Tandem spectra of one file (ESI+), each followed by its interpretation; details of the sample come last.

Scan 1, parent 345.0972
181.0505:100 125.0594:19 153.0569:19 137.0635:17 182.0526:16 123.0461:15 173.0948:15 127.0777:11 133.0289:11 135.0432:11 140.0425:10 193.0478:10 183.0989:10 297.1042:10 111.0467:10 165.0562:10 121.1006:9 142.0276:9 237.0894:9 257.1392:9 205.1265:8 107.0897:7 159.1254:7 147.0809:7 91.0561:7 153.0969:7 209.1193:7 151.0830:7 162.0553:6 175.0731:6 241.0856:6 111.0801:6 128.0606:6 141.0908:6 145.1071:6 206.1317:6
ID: Best ion formula, uncertain: C18H17O7+. RT = 2.8 min.
Fragment ions: m/z 111.0801 C7H11O+ | m/z 125.0594 C7H9O2+ | m/z 133.0289 C8H5O2+ | m/z 135.0432 C8H7O2+ | m/z 147.0809 C10H11O+ | m/z 181.0505 C9H9O4+ | m/z 241.0856 C15H13O3+

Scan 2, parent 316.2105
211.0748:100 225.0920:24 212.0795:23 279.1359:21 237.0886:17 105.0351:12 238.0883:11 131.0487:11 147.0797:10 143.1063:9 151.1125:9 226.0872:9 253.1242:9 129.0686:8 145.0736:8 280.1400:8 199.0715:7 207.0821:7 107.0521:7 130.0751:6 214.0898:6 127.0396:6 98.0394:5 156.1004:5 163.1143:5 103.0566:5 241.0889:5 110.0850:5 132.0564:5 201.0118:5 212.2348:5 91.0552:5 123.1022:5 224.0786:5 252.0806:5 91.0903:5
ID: Low-mass fragments fit 127.0396 C6H7O3+, 91.0552 C7H7+. RT = 3.4 min

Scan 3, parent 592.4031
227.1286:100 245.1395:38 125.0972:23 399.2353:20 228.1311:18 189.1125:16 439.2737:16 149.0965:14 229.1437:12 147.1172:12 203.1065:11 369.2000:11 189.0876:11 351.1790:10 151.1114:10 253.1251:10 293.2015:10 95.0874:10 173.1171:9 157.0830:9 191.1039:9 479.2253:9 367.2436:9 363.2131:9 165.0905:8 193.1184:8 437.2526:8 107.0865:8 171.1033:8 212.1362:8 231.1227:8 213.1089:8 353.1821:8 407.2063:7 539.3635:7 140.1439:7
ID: Low-mass fragments fit 149.0965 C10H13O+, 147.1172 C11H15+, 140.1439 C9H18N+, 107.0865 C8H11+. RT = 4.9 min

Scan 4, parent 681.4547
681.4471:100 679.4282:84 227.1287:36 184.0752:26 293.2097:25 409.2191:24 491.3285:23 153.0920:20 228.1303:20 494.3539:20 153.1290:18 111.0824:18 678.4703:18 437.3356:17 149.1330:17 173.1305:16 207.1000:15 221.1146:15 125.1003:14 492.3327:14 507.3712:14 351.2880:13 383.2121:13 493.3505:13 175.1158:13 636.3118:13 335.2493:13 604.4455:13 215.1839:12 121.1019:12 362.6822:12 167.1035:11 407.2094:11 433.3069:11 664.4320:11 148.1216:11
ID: Low-mass fragments fit 153.0920 C9H13O2+, 149.1330 C11H17+, 121.1019 C9H13+. RT = 6.9 min

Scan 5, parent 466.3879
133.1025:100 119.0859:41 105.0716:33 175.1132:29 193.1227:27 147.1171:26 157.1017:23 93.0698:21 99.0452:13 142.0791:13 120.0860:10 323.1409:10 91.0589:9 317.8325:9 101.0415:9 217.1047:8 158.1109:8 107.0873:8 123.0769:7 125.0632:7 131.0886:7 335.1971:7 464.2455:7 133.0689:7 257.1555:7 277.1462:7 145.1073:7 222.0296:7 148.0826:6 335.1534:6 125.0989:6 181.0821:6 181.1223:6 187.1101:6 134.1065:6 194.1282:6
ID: Low-mass fragments fit 157.1017 C12H13+, 147.1171 C11H15+, 119.0859 C9H11+, 93.0698 C7H9+. RT = 8.6 min

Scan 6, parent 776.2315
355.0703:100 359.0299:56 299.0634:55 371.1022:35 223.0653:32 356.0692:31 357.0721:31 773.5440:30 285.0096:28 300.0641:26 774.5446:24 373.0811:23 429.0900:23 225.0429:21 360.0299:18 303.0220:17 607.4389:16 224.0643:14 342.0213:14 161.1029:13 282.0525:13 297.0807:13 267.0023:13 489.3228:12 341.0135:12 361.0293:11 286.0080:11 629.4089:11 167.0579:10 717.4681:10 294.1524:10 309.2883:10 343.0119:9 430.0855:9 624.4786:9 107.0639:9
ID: Likely siloxane background ion. RT = 8.9 min

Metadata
Source: Homo sapiens
Instrument: maXis
Preparation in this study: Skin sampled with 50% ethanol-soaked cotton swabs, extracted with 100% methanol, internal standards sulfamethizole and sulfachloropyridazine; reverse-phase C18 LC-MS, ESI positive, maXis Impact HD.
Sample metadata: side: Right; material: face skin swab; clinical group: transplant recipients, chronic illness; treatment: immunosuppressant therapy after organ transplant; method: reverse phase C18, ESI positive, maXis Impact HD; time: clinic visit; extract: methanol 100%
Data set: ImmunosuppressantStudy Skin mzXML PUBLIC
